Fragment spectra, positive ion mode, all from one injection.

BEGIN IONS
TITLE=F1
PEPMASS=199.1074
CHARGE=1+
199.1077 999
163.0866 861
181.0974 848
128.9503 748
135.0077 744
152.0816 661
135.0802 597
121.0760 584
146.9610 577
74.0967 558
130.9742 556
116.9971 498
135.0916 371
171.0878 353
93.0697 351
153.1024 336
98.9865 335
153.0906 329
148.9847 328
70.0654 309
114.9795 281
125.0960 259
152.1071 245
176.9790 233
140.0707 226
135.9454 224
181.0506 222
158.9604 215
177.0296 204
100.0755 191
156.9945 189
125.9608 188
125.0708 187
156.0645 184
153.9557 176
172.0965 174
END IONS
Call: Composition C9H15N2O3+; not identified further. A better scan would help confirm this. Retention time: 0.1 min.

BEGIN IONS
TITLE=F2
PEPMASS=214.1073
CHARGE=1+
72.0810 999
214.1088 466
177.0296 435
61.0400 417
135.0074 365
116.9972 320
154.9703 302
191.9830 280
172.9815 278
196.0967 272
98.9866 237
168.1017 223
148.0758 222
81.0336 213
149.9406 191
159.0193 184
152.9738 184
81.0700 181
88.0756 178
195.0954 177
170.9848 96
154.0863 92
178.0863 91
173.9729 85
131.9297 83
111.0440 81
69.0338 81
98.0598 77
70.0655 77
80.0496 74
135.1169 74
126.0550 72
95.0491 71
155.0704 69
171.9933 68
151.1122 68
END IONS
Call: Best ion formula, uncertain: C10H16NO4+. Retention time: 0.2 min.

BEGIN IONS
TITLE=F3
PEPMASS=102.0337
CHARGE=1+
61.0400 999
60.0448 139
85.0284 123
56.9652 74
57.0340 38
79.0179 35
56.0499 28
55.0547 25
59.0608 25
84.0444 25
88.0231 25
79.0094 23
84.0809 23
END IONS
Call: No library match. No confident formula. Retention time: 0.2 min.

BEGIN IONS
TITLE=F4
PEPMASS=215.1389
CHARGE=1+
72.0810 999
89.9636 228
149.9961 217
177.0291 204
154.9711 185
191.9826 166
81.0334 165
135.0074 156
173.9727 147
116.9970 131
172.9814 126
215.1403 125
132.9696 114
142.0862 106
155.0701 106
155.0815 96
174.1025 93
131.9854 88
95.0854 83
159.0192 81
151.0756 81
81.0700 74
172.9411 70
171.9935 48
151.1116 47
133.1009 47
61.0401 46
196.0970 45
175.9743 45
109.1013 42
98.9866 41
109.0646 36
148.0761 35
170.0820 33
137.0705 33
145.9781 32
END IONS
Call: Best ion formula, uncertain: C10H19N2O3+. A better scan would help confirm this. Much of the strong signal is not assigned to this ion. Retention time: 0.1 min.

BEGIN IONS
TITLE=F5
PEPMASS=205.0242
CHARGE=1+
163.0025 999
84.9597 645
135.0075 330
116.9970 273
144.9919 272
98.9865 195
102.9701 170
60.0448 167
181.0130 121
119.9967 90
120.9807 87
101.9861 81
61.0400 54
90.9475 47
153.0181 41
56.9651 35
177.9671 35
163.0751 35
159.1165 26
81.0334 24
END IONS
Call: Reads as calcium adduct ion (CaC3H9N4O4+). Retention time: 0.2 min.

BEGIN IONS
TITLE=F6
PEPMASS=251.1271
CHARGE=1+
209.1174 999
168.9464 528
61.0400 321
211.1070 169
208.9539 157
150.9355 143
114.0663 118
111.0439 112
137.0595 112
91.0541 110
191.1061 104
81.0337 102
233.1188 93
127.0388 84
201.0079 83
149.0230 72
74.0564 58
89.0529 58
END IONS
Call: Best ion formula, uncertain: C14H19O4+. Retention time: 0.1 min.
Possible structures (probability): CCCCCc1oc(CCC(=O)O)c(C(=O)O)c1C as [M+H-H2O]+ 13% | COc1cc2c(c(OC(C)=O)c1C)COC(C)C2 as [M+H]+ 4% | none of these 83%
Peak assignments: 81.0337 = C5H5O+ (loss of C9H14O3) | 91.0541 = C7H7+ (loss of C7H12O4) | 111.0439 = C6H7O2+ (loss of C8H12O2) | 127.0388 = C6H7O3+ (loss of C8H12O) | 137.0595 = C8H9O2+ (loss of C6H10O2) | 149.0230 = C8H5O3+ (loss of C6H14O) | 191.1061 = C12H15O2+ (loss of C2H4O2) | 209.1174 = C12H17O3+ (loss of C2H2O)

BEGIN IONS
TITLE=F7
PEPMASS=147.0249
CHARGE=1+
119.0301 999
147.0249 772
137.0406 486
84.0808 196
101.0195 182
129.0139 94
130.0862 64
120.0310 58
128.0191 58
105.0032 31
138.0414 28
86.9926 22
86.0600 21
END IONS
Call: Reads as magnesium adduct ion (MgC2H7N2O4+). Retention time: 0.2 min.

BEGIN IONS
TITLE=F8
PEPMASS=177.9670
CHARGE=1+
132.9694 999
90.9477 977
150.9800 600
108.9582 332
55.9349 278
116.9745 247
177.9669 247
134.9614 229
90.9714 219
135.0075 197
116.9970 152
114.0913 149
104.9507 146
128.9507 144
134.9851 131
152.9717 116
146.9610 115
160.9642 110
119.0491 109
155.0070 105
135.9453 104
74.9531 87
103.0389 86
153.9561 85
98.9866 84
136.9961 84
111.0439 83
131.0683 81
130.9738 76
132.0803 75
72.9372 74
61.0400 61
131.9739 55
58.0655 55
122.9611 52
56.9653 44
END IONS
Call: Likely inorganic or metal-containing ion. Retention time: 0.2 min.

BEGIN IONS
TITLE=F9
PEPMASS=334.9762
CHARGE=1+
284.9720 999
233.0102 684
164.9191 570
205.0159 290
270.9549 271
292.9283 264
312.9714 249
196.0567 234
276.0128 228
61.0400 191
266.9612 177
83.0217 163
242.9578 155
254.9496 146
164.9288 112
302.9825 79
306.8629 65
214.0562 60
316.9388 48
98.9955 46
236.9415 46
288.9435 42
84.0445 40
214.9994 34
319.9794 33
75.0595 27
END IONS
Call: Likely inorganic or metal-containing ion. Retention time: 0.2 min.

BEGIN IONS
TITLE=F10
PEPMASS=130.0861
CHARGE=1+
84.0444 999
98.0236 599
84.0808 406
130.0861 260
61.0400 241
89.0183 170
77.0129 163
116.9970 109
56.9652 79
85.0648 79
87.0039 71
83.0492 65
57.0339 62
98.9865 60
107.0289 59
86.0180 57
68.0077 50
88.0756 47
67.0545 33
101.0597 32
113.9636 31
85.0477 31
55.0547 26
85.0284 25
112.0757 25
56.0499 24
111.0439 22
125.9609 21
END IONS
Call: Ion C6H12NO2+, likely [M+H]+ of C6H11NO2; structure open. Retention time: 0.2 min.
Peak assignments: 57.0339 = C3H5O+ (loss of C3H7NO) | 83.0492 = C5H7O+ (loss of CH5NO) | 84.0444 = C4H6NO+ (loss of C2H6O) | 84.0808 = C5H10N+ (loss of CH2O2) | 85.0648 = C5H9O+ (loss of CH3NO) | 88.0756 = C4H10NO+ (loss of C2H2O) | 130.0861 = C6H12NO2+ precursor

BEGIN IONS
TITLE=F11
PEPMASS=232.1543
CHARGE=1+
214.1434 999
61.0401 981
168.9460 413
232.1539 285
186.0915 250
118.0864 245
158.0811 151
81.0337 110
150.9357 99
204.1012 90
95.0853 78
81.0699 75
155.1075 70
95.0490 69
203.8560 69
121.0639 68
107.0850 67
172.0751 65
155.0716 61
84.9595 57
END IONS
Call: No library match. No confident formula. Neutral losses: H2O to 214.1434. Small ions: 158.0811 C7H12NO3+, 118.0864 C5H12NO2+, 95.0853 C7H11+, 81.0699 C6H9+. Retention time: 0.2 min.

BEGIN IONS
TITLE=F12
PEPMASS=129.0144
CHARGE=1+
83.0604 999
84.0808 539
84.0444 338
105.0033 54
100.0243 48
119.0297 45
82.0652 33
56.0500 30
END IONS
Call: Reads as magnesium adduct ion (MgC2H5N2O3+). A better scan would help confirm this. Retention time: 0.2 min.

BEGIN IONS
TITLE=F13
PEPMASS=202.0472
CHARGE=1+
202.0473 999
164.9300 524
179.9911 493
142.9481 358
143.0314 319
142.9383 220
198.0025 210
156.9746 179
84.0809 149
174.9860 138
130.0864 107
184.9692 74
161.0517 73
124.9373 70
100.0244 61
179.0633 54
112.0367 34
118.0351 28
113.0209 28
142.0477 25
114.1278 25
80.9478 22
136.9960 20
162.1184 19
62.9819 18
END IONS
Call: Composition C9H9NNaO3+; not identified further. Another ion of the same compound would help confirm this. Much of the strong signal is not assigned to this ion. Retention time: 0.2 min.

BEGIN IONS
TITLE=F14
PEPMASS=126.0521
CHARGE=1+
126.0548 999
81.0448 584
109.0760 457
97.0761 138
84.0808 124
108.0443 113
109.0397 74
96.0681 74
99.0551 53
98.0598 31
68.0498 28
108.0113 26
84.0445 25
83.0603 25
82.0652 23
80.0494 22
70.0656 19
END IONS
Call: Ion C6H8NO2+, likely [M+H]+ of C6H7NO2; structure open. Retention time: 0.3 min.

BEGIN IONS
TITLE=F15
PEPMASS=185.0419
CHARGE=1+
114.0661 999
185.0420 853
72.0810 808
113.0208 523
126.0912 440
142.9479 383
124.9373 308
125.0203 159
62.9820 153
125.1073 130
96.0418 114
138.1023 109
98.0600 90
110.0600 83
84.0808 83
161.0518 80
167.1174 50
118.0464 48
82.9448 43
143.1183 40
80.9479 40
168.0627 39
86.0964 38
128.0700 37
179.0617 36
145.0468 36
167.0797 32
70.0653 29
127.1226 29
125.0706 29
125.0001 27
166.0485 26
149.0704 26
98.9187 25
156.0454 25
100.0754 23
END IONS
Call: Best ion formula, uncertain: C6H10NaO5+. A better scan would help confirm this. Retention time: 0.3 min.

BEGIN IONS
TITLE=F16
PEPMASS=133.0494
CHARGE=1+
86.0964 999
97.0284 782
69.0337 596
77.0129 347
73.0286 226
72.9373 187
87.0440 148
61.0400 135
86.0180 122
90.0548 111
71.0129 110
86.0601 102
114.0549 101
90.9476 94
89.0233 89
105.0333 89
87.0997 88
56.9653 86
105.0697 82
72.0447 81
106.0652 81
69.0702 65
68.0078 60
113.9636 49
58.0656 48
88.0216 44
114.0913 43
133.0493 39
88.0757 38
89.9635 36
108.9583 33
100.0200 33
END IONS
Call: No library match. No confident formula. Neutral losses: 2 H2O to 97.0284, CH2O2 to 87.0440, C2H4O2 to 73.0286, CH2O2 + H2O to 69.0337. Small ions: 89.0233 C3H5O3+, 87.0440 C4H7O2+, 73.0286 C3H5O2+, 72.0447 C3H6NO+, 71.0129 C3H3O2+, 69.0337 C4H5O+. Retention time: 0.2 min.

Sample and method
Organism or sample type: Homo sapiens
MS platform: Q Exactive
Sample: material: urine; method: C18 RP-UHPLC, positive mode, Q Exactive; clinical group: type 1 diabetes, overweight
Dataset: IIN - Seed Urine Data
Accession: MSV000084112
